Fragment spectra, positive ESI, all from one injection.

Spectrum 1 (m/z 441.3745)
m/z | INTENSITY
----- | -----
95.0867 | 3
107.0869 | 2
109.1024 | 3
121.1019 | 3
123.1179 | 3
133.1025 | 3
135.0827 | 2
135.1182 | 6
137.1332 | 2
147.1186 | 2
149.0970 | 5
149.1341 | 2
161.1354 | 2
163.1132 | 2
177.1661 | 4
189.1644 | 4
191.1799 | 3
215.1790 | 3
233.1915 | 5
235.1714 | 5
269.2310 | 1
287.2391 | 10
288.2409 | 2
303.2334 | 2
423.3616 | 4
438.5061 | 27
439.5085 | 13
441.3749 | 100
The ion is C30H49O2+. Retention time: 9.0 min.
Peak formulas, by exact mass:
  m/z 441.3749 C30H49O2+ precursor
  m/z 423.3616 C30H47O+ (H2O lost)
  m/z 303.2334 C20H31O2+ (C10H18 lost)
  m/z 287.2391 C20H31O+ (C10H18O lost)
  m/z 235.1714 C15H23O2+
  m/z 233.1915 C16H25O+
  m/z 215.1790 C16H23+
  m/z 191.1799 C14H23+
  m/z 189.1644 C14H21+
  m/z 177.1661 C13H21+
  m/z 163.1132 C11H15O+
  m/z 149.1341 C11H17+
  m/z 149.0970 C10H13O+
  m/z 147.1186 C11H15+
  m/z 137.1332 C10H17+
  m/z 135.1182 C10H15+
  m/z 133.1025 C10H13+
  m/z 123.1179 C9H15+
  m/z 121.1019 C9H13+
  m/z 109.1024 C8H13+
  m/z 107.0869 C8H11+
  m/z 95.0867 C7H11+

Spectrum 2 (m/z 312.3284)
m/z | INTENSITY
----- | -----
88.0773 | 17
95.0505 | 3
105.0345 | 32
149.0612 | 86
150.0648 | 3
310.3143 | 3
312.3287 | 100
The ion is C20H42NO+. A better scan would help confirm this. Retention time: 8.9 min.

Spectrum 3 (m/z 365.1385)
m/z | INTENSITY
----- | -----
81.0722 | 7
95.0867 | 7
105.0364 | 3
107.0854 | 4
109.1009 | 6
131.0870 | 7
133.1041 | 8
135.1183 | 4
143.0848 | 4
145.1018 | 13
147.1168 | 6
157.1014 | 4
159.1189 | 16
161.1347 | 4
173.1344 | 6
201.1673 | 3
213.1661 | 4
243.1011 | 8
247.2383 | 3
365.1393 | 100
Tentative composition C22H21O5+. Retention time: 8.8 min.
Peak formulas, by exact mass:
  m/z 365.1393 C22H21O5+ precursor
  m/z 243.1011 C15H15O3+ (C7H6O2 lost)
  m/z 159.1189 C12H15+
  m/z 157.1014 C12H13+
  m/z 147.1168 C11H15+
  m/z 145.1018 C11H13+
  m/z 143.0848 C11H11+
  m/z 135.1183 C10H15+
  m/z 131.0870 C10H11+
  m/z 109.1009 C8H13+
  m/z 107.0854 C8H11+
  m/z 95.0867 C7H11+

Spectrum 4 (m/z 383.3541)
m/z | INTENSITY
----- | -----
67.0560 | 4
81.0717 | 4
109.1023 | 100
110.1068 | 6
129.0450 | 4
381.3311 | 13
C24H47O3+; most likely C24H46O3 as [M+H]+. No structure assigned. Retention time: 8.7 min.
Peak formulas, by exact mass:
  m/z 109.1023 C8H13+
  m/z 81.0717 C6H9+
  m/z 67.0560 C5H7+

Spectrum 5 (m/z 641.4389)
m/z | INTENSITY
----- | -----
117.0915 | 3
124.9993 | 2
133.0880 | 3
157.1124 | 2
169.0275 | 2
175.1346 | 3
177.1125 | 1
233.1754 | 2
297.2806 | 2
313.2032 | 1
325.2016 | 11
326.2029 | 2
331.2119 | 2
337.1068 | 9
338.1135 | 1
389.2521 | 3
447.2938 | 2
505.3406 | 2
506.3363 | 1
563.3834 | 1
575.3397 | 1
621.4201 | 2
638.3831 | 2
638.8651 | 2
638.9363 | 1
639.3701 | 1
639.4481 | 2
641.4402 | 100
Tentative formulas, best first: C32H66O10P+, score 0.11. Retention time: 8.6 min.

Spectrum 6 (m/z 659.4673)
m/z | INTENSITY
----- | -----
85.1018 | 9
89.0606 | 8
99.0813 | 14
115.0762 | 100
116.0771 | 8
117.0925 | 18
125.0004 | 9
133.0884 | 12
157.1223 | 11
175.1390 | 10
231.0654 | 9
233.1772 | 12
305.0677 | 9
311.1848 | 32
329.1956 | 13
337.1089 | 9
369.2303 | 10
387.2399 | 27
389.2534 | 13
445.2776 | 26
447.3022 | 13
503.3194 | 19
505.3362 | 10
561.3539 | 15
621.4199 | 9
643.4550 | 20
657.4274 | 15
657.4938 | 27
Fragments with one fitting formula: 89.0606 C4H9O2+, 85.1018 C6H13+. Retention time: 8.9 min.

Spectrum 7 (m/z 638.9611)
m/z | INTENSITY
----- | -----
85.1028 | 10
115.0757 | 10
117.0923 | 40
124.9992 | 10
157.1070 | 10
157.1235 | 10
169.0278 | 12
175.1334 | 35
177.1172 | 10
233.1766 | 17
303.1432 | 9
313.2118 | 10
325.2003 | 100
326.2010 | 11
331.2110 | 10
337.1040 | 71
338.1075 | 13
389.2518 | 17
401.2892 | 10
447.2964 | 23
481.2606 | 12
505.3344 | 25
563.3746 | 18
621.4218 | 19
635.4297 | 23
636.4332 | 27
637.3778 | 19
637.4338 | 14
Fragments with one fitting formula: 85.1028 C6H13+. Retention time: 8.7 min.

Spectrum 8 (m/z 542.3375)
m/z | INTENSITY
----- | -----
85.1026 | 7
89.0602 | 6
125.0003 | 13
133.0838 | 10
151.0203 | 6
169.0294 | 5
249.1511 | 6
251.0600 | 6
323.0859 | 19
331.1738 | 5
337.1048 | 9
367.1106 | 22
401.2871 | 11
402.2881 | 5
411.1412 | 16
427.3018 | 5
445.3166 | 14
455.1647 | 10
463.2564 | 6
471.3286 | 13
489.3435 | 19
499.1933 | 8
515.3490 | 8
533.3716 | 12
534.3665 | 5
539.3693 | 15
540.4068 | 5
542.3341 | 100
Fragments with one fitting formula: 89.0602 C4H9O2+, 85.1026 C6H13+. Retention time: 8.7 min.

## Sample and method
Sample origin: Homo sapiens
MS platform: maXis
Preparation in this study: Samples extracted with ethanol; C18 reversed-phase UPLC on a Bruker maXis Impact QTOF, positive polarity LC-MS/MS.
Method: C18 RP-UPLC maXis Impact positive mode
Clinical group: healthy late preterm infant
Material: oral cavity swab
